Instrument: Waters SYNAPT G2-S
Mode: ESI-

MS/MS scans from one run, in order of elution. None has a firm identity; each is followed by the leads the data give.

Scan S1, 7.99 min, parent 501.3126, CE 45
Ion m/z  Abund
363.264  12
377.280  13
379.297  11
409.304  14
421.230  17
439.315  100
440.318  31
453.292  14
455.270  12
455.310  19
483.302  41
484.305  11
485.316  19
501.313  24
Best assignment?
Neutral losses: H2O to 483.302, CH2O2 to 455.310, C2H6O to 455.270. Ranked ion formulas (unconfirmed): C23H51O7P2-, score 0.49. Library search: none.

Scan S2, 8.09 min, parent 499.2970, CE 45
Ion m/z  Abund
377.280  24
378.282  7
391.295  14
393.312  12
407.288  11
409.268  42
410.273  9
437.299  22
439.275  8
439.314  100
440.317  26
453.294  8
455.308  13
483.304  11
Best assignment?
Neutral losses: CO2 to 455.308. Ranked ion formulas (unconfirmed): C24H43N4O5S-, score 0.14. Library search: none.

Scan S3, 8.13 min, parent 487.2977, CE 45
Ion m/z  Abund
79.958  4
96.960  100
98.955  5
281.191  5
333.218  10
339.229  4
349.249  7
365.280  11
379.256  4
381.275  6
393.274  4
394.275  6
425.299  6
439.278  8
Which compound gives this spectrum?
Ranked ion formulas (unconfirmed): C22H49O7P2-, score 0.30. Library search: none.
